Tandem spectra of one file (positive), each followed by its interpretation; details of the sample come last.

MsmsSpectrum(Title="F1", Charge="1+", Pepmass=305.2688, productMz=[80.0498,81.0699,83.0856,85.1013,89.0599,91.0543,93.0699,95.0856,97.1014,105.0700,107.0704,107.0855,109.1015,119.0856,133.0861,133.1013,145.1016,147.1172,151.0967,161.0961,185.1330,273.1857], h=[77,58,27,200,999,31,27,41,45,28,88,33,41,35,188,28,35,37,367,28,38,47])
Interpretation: Tentatively 2-[2-(2-undecoxyethoxy)ethoxy]ethanol, CCCCCCCCCCCOCCOCCOCCO or a related isomer (C17H36O4, [M+H]+). RT = 10.7 min.
Peak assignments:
151.0967 C6H15O4+
109.1015 C8H13+
107.0704 C4H11O3+
97.1014 C7H13+
95.0856 C7H11+
85.1013 C6H13+
81.0699 C6H9+
Structure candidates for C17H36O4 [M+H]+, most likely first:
2-[2-(2-undecoxyethoxy)ethoxy]ethanol, CCCCCCCCCCCOCCOCCOCCO, p=0.69
2-[2-[2-(8-methyldecoxy)ethoxy]ethoxy]ethanol, CCC(C)CCCCCCCOCCOCCOCCO, p=0.03
something else, p=0.28

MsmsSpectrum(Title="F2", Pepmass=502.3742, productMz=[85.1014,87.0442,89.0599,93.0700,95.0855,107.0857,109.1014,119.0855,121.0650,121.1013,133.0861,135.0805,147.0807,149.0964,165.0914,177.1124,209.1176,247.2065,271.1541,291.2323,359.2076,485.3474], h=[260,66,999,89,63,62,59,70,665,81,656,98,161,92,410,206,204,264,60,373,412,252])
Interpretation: Tentatively CCCCCCCCCc1ccc(OCCOCCOCCOCCOCCOCCO)cc1 or a related isomer (C27H48O7, [M+NH4]+). Likely class: Benzene and substituted derivatives. RT = 10.7 min.
Peak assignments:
485.3474 C27H49O7+ (loss of NH3)
359.2076 C18H31O7+
271.1541 C14H23O5+
247.2065 C17H27O+
209.1176 C12H17O3+
165.0914 C10H13O2+
149.0964 C10H13O+
147.0807 C10H11O+
135.0805 C9H11O+
121.1013 C9H13+
121.0650 C8H9O+
119.0855 C9H11+
109.1014 C8H13+
107.0857 C8H11+
95.0855 C7H11+
93.0700 C7H9+
87.0442 C4H7O2+
85.1014 C6H13+
Structure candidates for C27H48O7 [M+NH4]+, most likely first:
CCCCCCC(C)(C)c1ccc(OCCOCCOCCOCCOCCOCCO)cc1, p=0.21
CCCCCCCCCc1ccc(OCCOCCOCCOCCOCCOCCO)cc1, p=0.14
something else, p=0.65

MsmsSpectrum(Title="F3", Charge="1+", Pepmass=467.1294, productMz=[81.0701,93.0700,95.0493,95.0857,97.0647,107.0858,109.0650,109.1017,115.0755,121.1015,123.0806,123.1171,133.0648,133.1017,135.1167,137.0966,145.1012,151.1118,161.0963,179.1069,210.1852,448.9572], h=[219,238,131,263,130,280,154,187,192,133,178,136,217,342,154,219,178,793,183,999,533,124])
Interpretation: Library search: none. Tentative formulas, best first: C26H25Cl2N2O2+ (100% of fragment height). Low-mass fragments fit 151.1118 C10H15O+, 145.1012 C11H13+, 137.0966 C9H13O+, 135.1167 C10H15+, 133.1017 C10H13+, 123.1171 C9H15+, 123.0806 C8H11O+, 121.1015 C9H13+, 115.0755 C6H11O2+, 109.1017 C8H13+, 109.0650 C7H9O+, 107.0858 C8H11+, 97.0647 C6H9O+, 95.0857 C7H11+, 95.0493 C6H7O+, 93.0700 C7H9+, 81.0701 C6H9+. RT = 10.7 min

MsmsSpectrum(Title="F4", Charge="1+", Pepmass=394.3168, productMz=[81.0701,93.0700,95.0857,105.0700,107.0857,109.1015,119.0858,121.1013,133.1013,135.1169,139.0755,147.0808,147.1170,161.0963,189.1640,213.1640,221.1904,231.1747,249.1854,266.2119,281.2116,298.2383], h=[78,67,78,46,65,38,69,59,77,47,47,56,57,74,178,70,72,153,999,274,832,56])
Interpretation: Ion formula C20H44NO6+; adduct and structure open. This scan alone may not settle the call. Much of the strong signal is not assigned to this ion. RT = 10.8 min

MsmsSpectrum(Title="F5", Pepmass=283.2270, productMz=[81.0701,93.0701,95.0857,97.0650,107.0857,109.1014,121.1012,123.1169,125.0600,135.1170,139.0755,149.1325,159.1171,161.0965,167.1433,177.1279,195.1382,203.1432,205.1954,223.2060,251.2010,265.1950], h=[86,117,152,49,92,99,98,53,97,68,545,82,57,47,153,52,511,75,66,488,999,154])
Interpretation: C17H31O3+; most likely C17H30O3 as [M+H]+. No structure assigned. RT = 10.9 min.
Peak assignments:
251.2010 C16H27O2+ (loss of CH4O)
223.2060 C15H27O+ (loss of C2H4O2)
205.1954 C15H25+ (loss of C2H6O3)
203.1432 C14H19O+ (loss of C3H12O2)
195.1382 C12H19O2+ (loss of C5H12O)
167.1433 C11H19O+
149.1325 C11H17+
139.0755 C8H11O2+
135.1170 C10H15+
125.0600 C7H9O2+
123.1169 C9H15+
121.1012 C9H13+
109.1014 C8H13+
107.0857 C8H11+
97.0650 C6H9O+
95.0857 C7H11+
93.0701 C7H9+
81.0701 C6H9+

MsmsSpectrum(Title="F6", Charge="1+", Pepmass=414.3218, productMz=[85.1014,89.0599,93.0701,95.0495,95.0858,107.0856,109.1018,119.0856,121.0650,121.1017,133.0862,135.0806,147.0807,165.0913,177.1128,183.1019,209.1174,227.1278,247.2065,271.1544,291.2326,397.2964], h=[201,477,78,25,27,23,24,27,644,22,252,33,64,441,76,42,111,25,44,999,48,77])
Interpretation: C23H44NO5+; most likely C23H40O5 as [M+NH4]+. No structure assigned. RT = 10.8 min.
Peak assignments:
397.2964 C23H41O5+ (loss of NH3)
271.1544 C14H23O5+
209.1174 C12H17O3+
183.1019 C10H15O3+
165.0913 C10H13O2+
147.0807 C10H11O+
121.0650 C8H9O+
93.0701 C7H9+
85.1014 C6H13+
Structure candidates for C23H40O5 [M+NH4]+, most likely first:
CCCCCCC(C)(C)c1ccc(OCCOCCOCCOCCO)cc1, p=0.30
something else, p=0.70

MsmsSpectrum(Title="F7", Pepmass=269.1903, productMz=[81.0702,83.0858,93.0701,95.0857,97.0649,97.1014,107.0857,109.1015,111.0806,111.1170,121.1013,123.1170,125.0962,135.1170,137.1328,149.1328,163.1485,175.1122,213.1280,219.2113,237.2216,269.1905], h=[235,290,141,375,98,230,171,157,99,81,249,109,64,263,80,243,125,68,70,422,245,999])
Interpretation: Ion formula C19H25O+; adduct and structure open. RT = 10.9 min.
Peak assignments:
269.1905 precursor
213.1280 C15H17O+ (loss of C4H8)
175.1122 C12H15O+ (loss of C7H10)
163.1485 C12H19+
149.1328 C11H17+
137.1328 C10H17+
135.1170 C10H15+
125.0962 C8H13O+
123.1170 C9H15+
121.1013 C9H13+
111.1170 C8H15+
111.0806 C7H11O+
109.1015 C8H13+
107.0857 C8H11+
97.1014 C7H13+
97.0649 C6H9O+
95.0857 C7H11+
93.0701 C7H9+
83.0858 C6H11+
81.0702 C6H9+

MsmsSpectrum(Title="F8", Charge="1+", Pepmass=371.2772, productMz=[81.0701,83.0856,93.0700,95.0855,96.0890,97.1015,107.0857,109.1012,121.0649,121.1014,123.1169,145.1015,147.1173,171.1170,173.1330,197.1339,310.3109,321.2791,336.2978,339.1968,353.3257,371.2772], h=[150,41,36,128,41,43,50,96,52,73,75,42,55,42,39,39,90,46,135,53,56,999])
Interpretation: C19H40NaO5+; most likely C19H40O5 as [M+Na]+. No structure assigned. Likely class: Organooxygen compounds. Another ion of the same compound would help confirm this. RT = 10.7 min.
Peak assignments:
371.2772 precursor
173.1330 C13H17+
147.1173 C11H15+
145.1015 C11H13+
123.1169 C9H15+
121.1014 C9H13+
121.0649 C8H9O+
109.1012 C8H13+
107.0857 C8H11+
97.1015 C7H13+
95.0855 C7H11+
93.0700 C7H9+
83.0856 C6H11+
81.0701 C6H9+

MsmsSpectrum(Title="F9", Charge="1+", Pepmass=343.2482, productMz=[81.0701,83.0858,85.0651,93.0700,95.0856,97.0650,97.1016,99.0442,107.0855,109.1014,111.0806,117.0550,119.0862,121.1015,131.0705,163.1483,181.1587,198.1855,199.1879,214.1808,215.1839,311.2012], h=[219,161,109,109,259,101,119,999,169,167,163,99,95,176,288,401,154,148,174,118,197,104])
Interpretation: C19H35O5+; most likely C19H34O5 as [M+H]+. No structure assigned. RT = 10.9 min.
Peak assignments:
181.1587 C12H21O+
163.1483 C12H19+
131.0705 C6H11O3+
121.1015 C9H13+
119.0862 C9H11+
117.0550 C5H9O3+
111.0806 C7H11O+
109.1014 C8H13+
107.0855 C8H11+
99.0442 C5H7O2+
97.1016 C7H13+
97.0650 C6H9O+
95.0856 C7H11+
93.0700 C7H9+
85.0651 C5H9O+
83.0858 C6H11+
81.0701 C6H9+

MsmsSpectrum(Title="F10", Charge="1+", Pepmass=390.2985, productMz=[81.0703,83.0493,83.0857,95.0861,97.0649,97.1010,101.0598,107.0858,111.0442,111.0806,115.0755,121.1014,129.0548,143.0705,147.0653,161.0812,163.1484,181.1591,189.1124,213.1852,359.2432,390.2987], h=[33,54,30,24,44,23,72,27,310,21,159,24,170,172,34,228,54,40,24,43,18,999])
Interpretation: Best ion formula, uncertain: C22H41NNaO3+. Another ion of the same compound would help confirm this. RT = 10.8 min.
Peak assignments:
390.2987 precursor
213.1852 C13H25O2+
181.1591 C12H21O+
163.1484 C12H19+
143.0705 C7H11O3+
129.0548 C6H9O3+
121.1014 C9H13+
115.0755 C6H11O2+
111.0806 C7H11O+
111.0442 C6H7O2+
107.0858 C8H11+
101.0598 C5H9O2+
97.1010 C7H13+
97.0649 C6H9O+
95.0861 C7H11+
83.0857 C6H11+
83.0493 C5H7O+
81.0703 C6H9+

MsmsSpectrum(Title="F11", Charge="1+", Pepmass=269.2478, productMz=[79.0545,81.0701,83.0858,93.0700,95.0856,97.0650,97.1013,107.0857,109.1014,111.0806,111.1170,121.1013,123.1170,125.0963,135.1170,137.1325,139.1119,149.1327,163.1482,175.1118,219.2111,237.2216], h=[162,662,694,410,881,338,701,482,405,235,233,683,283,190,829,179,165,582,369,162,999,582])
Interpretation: Ion formula C17H33O2+; adduct and structure open. RT = 10.9 min.
Peak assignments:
237.2216 C16H29O+ (loss of CH4O)
219.2111 C16H27+ (loss of CH6O2)
139.1119 C9H15O+
137.1325 C10H17+
135.1170 C10H15+
125.0963 C8H13O+
123.1170 C9H15+
121.1013 C9H13+
111.1170 C8H15+
111.0806 C7H11O+
109.1014 C8H13+
107.0857 C8H11+
97.1013 C7H13+
97.0650 C6H9O+
95.0856 C7H11+
93.0700 C7H9+
83.0858 C6H11+
81.0701 C6H9+
79.0545 C6H7+

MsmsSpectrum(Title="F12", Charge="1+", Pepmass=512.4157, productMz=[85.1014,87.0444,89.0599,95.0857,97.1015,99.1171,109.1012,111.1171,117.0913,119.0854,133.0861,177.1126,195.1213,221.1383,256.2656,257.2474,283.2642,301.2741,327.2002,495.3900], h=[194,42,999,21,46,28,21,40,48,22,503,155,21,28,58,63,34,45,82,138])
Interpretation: Tentatively Dodecylheptaglycol, CCCCCCCCCCCCOCCOCCOCCOCCOCCOCCOCCO or a related isomer (C26H54O8, [M+NH4]+). Likely class: Organooxygen compounds. RT = 10.9 min.
Peak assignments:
495.3900 C26H55O8+ (loss of NH3)
257.2474 C16H33O2+
177.1126 C8H17O4+
133.0861 C6H13O3+
117.0913 C6H13O2+
97.1015 C7H13+
89.0599 C4H9O2+
87.0444 C4H7O2+
85.1014 C6H13+
Structure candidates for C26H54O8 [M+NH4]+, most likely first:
Dodecylheptaglycol, CCCCCCCCCCCCOCCOCCOCCOCCOCCOCCOCCO, p=0.70
something else, p=0.30

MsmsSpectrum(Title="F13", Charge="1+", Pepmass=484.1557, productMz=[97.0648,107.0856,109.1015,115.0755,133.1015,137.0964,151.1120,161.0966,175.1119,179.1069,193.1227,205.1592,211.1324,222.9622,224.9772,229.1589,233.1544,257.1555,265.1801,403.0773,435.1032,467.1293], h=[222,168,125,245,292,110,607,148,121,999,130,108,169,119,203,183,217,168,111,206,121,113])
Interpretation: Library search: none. No formula scored well. Losses from the precursor: NH3 to 467.1293. Low-mass fragments fit 151.1120 C10H15O+, 137.0964 C9H13O+, 133.1015 C10H13+, 115.0755 C6H11O2+, 109.1015 C8H13+, 107.0856 C8H11+, 97.0648 C6H9O+. RT = 10.7 min

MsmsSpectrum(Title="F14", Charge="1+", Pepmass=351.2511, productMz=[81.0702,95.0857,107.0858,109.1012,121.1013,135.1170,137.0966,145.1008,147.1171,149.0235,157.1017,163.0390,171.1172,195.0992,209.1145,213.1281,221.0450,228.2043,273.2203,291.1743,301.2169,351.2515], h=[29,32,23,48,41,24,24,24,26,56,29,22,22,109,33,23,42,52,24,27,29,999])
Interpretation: Best ion formula, uncertain: C19H36NaO4+. Another ion of the same compound would help confirm this. RT = 10.7 min.
Peak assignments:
351.2515 precursor
273.2203 C17H30NaO+ (loss of C2H6O3)
209.1145 C10H18NaO3+
195.0992 C9H16NaO3+
171.1172 C13H15+
157.1017 C12H13+
147.1171 C11H15+
145.1008 C11H13+
137.0966 C9H13O+
135.1170 C10H15+
121.1013 C9H13+
109.1012 C8H13+
107.0858 C8H11+
95.0857 C7H11+
81.0702 C6H9+

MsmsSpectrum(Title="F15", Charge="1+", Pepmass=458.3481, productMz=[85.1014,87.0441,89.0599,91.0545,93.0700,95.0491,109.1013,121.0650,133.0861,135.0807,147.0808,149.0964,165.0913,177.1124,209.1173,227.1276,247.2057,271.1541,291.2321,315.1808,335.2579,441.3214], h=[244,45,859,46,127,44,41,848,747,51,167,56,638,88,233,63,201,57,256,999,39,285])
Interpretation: Tentatively CCCCCCCCCc1ccc(OCCOCCOCCOCCOCCO)cc1 or a related isomer (C25H44O6, [M+NH4]+). RT = 10.7 min.
Peak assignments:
441.3214 C25H45O6+ (loss of NH3)
315.1808 C16H27O6+
271.1541 C14H23O5+
247.2057 C17H27O+
227.1276 C12H19O4+
209.1173 C12H17O3+
165.0913 C10H13O2+
149.0964 C10H13O+
147.0808 C10H11O+
135.0807 C9H11O+
121.0650 C8H9O+
109.1013 C8H13+
95.0491 C6H7O+
93.0700 C7H9+
91.0545 C7H7+
87.0441 C4H7O2+
85.1014 C6H13+
Structure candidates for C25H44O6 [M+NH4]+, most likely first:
CCCCCCC(C)(C)c1ccc(OCCOCCOCCOCCOCCO)cc1, p=0.28
CCCCCCCCCc1ccc(OCCOCCOCCOCCOCCO)cc1, p=0.14
something else, p=0.58

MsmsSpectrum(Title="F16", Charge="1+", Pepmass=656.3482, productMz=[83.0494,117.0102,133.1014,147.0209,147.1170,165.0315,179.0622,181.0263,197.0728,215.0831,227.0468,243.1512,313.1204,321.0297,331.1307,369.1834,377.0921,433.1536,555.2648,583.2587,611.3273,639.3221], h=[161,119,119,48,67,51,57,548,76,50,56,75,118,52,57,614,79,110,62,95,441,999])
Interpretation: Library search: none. Tentative formulas, best first: C33H56NO8P2+ (100% of fragment height). Losses from the precursor: NH3 to 639.3221, CH3NO to 611.3273. Low-mass fragments fit 147.1170 C11H15+, 133.1014 C10H13+, 83.0494 C5H7O+. RT = 10.9 min

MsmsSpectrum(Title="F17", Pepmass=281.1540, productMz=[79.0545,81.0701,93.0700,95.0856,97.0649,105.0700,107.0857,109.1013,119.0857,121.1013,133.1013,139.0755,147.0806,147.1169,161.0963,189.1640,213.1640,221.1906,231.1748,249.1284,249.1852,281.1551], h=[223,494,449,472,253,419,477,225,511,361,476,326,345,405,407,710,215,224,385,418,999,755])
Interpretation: Ion formula C19H21O2+; adduct and structure open. RT = 10.8 min.
Peak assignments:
281.1551 precursor
249.1284 C18H17O+ (loss of CH4O)
161.0963 C11H13O+
147.1169 C11H15+
147.0806 C10H11O+
139.0755 C8H11O2+
133.1013 C10H13+
121.1013 C9H13+
119.0857 C9H11+
109.1013 C8H13+
107.0857 C8H11+
105.0700 C8H9+
97.0649 C6H9O+
95.0856 C7H11+
93.0700 C7H9+
81.0701 C6H9+
79.0545 C6H7+

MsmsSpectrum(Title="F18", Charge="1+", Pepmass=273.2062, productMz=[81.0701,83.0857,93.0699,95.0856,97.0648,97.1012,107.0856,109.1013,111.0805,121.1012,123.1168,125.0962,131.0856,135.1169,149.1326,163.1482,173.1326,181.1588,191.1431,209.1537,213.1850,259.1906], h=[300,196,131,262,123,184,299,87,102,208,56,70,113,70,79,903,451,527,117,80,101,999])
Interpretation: C15H29O4+; most likely C15H28O4 as [M+H]+. No structure assigned. Likely class: Fatty Acyls. RT = 10.7 min.
Peak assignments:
259.1906 C14H27O4+ (loss of CH2)
213.1850 C13H25O2+ (loss of C2H4O2)
209.1537 C13H21O2+ (loss of C2H8O2)
191.1431 C13H19O+ (loss of C2H10O3)
181.1588 C12H21O+ (loss of C3H8O3)
173.1326 C13H17+
163.1482 C12H19+
149.1326 C11H17+
135.1169 C10H15+
131.0856 C10H11+
125.0962 C8H13O+
123.1168 C9H15+
121.1012 C9H13+
111.0805 C7H11O+
109.1013 C8H13+
107.0856 C8H11+
97.1012 C7H13+
97.0648 C6H9O+
95.0856 C7H11+
93.0699 C7H9+
83.0857 C6H11+
81.0701 C6H9+
Structure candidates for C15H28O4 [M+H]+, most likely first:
Dimethyl brassylate, COC(=O)CCCCCCCCCCCC(=O)OC, p=0.15
something else, p=0.85

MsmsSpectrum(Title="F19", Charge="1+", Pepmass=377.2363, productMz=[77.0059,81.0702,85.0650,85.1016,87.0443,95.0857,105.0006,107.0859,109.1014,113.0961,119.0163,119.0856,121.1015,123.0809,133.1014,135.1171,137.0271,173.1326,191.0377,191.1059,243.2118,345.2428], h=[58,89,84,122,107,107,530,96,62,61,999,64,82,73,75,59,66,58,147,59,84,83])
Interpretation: C19H37O5S+; most likely C19H36O5S as [M+H]+. No structure assigned. This scan alone may not settle the call. RT = 10.8 min.
Peak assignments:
243.2118 C18H27+
191.1059 C12H15O2+
191.0377 C7H11O4S+
173.1326 C13H17+
137.0271 C4H9O3S+
135.1171 C10H15+
133.1014 C10H13+
123.0809 C8H11O+
121.1015 C9H13+
119.0856 C9H11+
119.0163 C4H7O2S+
113.0961 C7H13O+
109.1014 C8H13+
107.0859 C8H11+
105.0006 C3H5O2S+
95.0857 C7H11+
87.0443 C4H7O2+
85.1016 C6H13+
85.0650 C5H9O+
81.0702 C6H9+
77.0059 C2H5OS+

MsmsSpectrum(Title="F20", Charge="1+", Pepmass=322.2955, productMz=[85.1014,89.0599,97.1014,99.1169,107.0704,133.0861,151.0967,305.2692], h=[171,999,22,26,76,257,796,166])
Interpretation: Tentatively 2-[2-(2-undecoxyethoxy)ethoxy]ethanol, CCCCCCCCCCCOCCOCCOCCO or a related isomer (C17H36O4, [M+NH4]+). Likely class: Organooxygen compounds. RT = 10.7 min.
Peak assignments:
305.2692 C17H37O4+ (loss of NH3)
151.0967 C6H15O4+
107.0704 C4H11O3+
85.1014 C6H13+
Structure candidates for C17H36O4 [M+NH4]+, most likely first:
2-[2-(2-undecoxyethoxy)ethoxy]ethanol, CCCCCCCCCCCOCCOCCOCCO, p=0.69
2-[2-[2-(9-methyldecoxy)ethoxy]ethoxy]ethanol, CC(C)CCCCCCCCOCCOCCOCCO, p=0.07
something else, p=0.24

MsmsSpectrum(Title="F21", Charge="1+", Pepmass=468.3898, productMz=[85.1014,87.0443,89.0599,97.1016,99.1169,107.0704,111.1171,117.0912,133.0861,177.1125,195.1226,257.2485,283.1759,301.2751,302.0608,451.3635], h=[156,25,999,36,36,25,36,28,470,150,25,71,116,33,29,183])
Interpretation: C24H54NO7+; most likely C24H50O7 as [M+NH4]+. No structure assigned. Likely class: Organooxygen compounds. RT = 10.9 min.
Peak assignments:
451.3635 C24H51O7+ (loss of NH3)
283.1759 C12H27O7+
257.2485 C16H33O2+
85.1014 C6H13+
Structure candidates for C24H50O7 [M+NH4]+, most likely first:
Hexaethylene glycol monododecyl ether, CCCCCCCCCCCCOCCOCCOCCOCCOCCOCCO, p=0.38
CCCCCCCCCCC(C)OCCOCCOCCOCCOCCOCCO (in silico), p=0.05
something else, p=0.57

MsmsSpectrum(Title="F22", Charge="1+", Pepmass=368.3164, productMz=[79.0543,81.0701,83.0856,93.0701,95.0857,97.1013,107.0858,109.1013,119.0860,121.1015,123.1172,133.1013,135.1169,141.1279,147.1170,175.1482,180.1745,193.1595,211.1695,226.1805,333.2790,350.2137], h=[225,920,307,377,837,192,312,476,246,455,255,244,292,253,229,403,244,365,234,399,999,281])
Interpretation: A weak lead: FA 20:1 amide of glycine, C22H41NO3, [M+H]+. RT = 10.8 min.
Peak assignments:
333.2790 C22H37O2+ (loss of H2O + NH3)
226.1805 C13H24NO2+
211.1695 C13H23O2+
193.1595 C13H21O+
180.1745 C12H22N+
175.1482 C13H19+
147.1170 C11H15+
141.1279 C9H17O+
135.1169 C10H15+
133.1013 C10H13+
123.1172 C9H15+
121.1015 C9H13+
119.0860 C9H11+
109.1013 C8H13+
107.0858 C8H11+
97.1013 C7H13+
95.0857 C7H11+
93.0701 C7H9+
83.0856 C6H11+
81.0701 C6H9+
79.0543 C6H7+

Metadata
Source given for the study: environmental samples
Mass spectrometer: Q Exactive
Material: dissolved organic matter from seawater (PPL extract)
Extract: solid phase extraction (PPL), methanol
Method: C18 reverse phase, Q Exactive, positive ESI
Dataset: Lab ETNP 2017 and 2018
Accession: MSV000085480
